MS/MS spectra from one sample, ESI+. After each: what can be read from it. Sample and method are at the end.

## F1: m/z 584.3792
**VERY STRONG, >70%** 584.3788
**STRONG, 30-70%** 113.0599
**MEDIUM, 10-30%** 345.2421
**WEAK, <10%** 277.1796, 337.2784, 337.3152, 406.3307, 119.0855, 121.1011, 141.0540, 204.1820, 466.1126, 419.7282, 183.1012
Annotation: Small ions: 121.1011 C9H13+, 119.0855 C9H11+, 113.0599 C6H9O2+. No formula scored well. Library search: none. RT 5.1 min.

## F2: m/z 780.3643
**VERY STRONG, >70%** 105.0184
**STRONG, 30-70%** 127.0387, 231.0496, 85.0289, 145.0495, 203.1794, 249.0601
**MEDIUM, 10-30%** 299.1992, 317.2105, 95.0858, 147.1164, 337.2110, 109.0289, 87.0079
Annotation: Ion formula probably C35H58NO18+. (p = 0.58). RT 5.3 min.
Peaks: 85.0289: C4H5O2+; 87.0079: C3H3O3+; 95.0858: C7H11+; 105.0184: C3H5O4+; 109.0289: C6H5O2+; 127.0387: C6H7O3+; 145.0495: C6H9O4+; 147.1164: C11H15+; 203.1794: C15H23+; 231.0496: C9H11O7+; 249.0601: C9H13O8+; 317.2105: C20H29O3+

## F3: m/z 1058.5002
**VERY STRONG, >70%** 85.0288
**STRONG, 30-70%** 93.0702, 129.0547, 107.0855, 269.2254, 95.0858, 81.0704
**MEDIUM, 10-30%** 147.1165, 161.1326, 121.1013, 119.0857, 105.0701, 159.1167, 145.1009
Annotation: Likely formula C47H76O25 ([M+NH4]+, ion C47H80NO25+). Class: Prenol lipids. (p = 0.88). RT 5.3 min.
Peaks: 81.0704: C6H9+; 85.0288: C4H5O2+; 93.0702: C7H9+; 95.0858: C7H11+; 105.0701: C8H9+; 107.0855: C8H11+; 119.0857: C9H11+; 121.1013: C9H13+; 129.0547: C6H9O3+; 145.1009: C11H13+; 147.1165: C11H15+; 159.1167: C12H15+; 161.1326: C12H17+; 269.2254: C20H29+

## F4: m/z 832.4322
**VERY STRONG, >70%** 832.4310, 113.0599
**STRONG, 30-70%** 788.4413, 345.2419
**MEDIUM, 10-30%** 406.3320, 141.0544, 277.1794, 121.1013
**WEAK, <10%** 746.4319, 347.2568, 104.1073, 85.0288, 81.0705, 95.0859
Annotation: The ion is C40H66NO17+. Class: Steroids and steroid derivatives. This scan alone may not settle the call. (p = 0.92). RT 5.2 min.
Peaks: 81.0705: C6H9+; 85.0288: C4H5O2+; 95.0859: C7H11+; 113.0599: C6H9O2+; 121.1013: C9H13+; 141.0544: C7H9O3+; 277.1794: C17H25O3+; 345.2419: C22H33O3+; 347.2568: C22H35O3+; 406.3320: C25H44NO3+; 746.4319: C37H64NO14+; 788.4413: C39H66NO15+; 832.4310: C40H66NO17+ precursor

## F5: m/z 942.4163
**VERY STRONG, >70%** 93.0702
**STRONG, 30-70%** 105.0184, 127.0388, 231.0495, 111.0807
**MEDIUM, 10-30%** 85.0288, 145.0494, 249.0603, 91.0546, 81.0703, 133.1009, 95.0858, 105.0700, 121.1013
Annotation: Small ions: 133.1009 C10H13+, 121.1013 C9H13+, 111.0807 C7H11O+, 105.0700 C8H9+, 105.0184 C3H5O4+, 95.0858 C7H11+, 93.0702 C7H9+, 91.0546 C7H7+, 85.0288 C4H5O2+, 81.0703 C6H9+. No formula scored well. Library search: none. RT 5.4 min.

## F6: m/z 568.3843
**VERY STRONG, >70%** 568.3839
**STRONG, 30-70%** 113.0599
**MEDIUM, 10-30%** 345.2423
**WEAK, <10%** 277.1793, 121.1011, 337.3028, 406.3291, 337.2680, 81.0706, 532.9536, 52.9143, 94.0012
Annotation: Small ions: 121.1011 C9H13+, 113.0599 C6H9O2+, 81.0706 C6H9+. No formula scored well. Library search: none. RT 5.5 min.

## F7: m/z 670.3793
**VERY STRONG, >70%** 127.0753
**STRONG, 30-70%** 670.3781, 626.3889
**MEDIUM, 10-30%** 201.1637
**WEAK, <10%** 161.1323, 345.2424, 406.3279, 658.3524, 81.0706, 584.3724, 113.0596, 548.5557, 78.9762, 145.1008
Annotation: The ion is C34H56NO12+. This scan alone may not settle the call. (p = 0.92). RT 5.2 min.
Peaks: 81.0706: C6H9+; 113.0596: C6H9O2+; 127.0753: C7H11O2+; 161.1323: C12H17+; 201.1637: C15H21+; 345.2424: C22H33O3+; 626.3889: C33H56NO10+; 670.3781: C34H56NO12+ precursor

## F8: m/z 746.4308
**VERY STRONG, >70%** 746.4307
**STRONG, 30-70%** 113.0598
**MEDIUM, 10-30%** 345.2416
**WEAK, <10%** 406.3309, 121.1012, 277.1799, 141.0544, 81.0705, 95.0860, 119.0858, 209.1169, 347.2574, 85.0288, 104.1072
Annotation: Small ions: 121.1012 C9H13+, 119.0858 C9H11+, 113.0598 C6H9O2+, 104.1072 C5H14NO+, 95.0860 C7H11+, 85.0288 C4H5O2+, 81.0705 C6H9+. Formula candidates: C37H64NO14+, score 0.46. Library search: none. RT 5.1 min.

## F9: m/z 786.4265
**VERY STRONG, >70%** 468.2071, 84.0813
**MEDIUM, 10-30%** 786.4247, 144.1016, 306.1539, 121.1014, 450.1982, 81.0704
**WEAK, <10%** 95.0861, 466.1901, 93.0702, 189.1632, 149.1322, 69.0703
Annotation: Small ions: 149.1322 C11H17+, 121.1014 C9H13+, 95.0861 C7H11+, 93.0702 C7H9+, 84.0813 C5H10N+, 81.0704 C6H9+, 69.0703 C5H9+. No formula scored well. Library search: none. RT 5.3 min.

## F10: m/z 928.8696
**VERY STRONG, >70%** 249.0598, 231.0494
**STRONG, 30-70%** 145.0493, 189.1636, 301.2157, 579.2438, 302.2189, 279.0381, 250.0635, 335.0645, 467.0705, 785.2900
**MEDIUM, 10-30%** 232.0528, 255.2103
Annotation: No formula scored well. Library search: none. RT 5.4 min.

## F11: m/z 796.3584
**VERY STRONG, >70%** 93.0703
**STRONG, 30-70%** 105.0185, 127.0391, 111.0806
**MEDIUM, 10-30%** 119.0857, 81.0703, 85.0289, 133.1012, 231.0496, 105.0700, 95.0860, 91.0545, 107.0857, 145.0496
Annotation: Ion formula probably C46H51N3NaO8+. This ion alone may not settle the call. (p = 0.81). RT 5.2 min.
Peaks: 81.0703: C6H9+; 85.0289: C4H5O2+; 91.0545: C7H7+; 93.0703: C7H9+; 95.0860: C7H11+; 105.0185: C3H5O4+; 105.0700: C8H9+; 107.0857: C8H11+; 111.0806: C7H11O+; 119.0857: C9H11+; 127.0391: C6H7O3+; 133.1012: C10H13+; 145.0496: C6H9O4+; 231.0496: C9H11O7+

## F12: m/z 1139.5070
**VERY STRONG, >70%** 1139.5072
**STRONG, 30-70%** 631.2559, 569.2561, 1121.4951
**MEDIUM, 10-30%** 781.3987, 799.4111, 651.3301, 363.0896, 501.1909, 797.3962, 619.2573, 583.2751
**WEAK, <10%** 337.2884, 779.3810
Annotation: Likely formula C50H84O27 ([M+Na]+, ion C50H84NaO27+). Class: Prenol lipids. This ion alone may not settle the call. (p = 0.77). RT 5.1 min.
Peaks: 363.0896: C12H20NaO11+; 631.2559: C27H44NaO15+; 779.3810: C38H60NaO15+; 1121.4951: C50H82NaO26+; 1139.5072: C50H84NaO27+ precursor

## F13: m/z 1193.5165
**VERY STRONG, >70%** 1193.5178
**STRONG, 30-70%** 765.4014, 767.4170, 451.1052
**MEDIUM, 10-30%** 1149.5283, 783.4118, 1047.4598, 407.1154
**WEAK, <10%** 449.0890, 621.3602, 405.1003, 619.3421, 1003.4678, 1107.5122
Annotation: Likely formula C53H86O28 ([M+Na]+, ion C53H86NaO28+). Class: Prenol lipids. This ion alone may not settle the call. (p = 0.81). RT 5.7 min.
Peaks: 405.1003: C14H22NaO12+; 407.1154: C14H24NaO12+; 765.4014: C38H62NaO14+; 767.4170: C38H64NaO14+; 783.4118: C38H64NaO15+; 1003.4678: C46H76NaO22+; 1047.4598: C47H76NaO24+; 1107.5122: C48H83O28+; 1149.5283: C52H86NaO26+; 1193.5178: C53H86NaO28+ precursor

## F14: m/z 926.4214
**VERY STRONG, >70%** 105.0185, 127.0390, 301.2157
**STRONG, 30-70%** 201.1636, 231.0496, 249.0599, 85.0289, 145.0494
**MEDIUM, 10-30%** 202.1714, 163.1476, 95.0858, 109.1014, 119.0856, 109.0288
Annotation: Small ions: 163.1476 C12H19+, 119.0856 C9H11+, 109.1014 C8H13+, 109.0288 C6H5O2+, 105.0185 C3H5O4+, 95.0858 C7H11+, 85.0289 C4H5O2+. No formula scored well. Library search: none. RT 5.3 min.

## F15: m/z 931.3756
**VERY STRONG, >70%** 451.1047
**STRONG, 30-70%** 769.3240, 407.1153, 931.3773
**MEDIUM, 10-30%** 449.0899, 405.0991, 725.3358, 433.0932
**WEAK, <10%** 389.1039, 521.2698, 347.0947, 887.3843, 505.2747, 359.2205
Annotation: Ion formula probably C41H64NaO22+. (p = 0.69). RT 5.4 min.
Peaks: 347.0947: C12H20NaO10+; 407.1153: C14H24NaO12+; 433.0932: C24H17O8+; 449.0899: C15H22NaO14+; 505.2747: C35H37O3+; 769.3240: C35H54NaO17+; 931.3773: C41H64NaO22+ precursor

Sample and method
Sample origin: Capsicum annuum
Mass spectrometer: Orbitrap Fusion
Material: flower
Setting: botanical garden, adult live plants
Project: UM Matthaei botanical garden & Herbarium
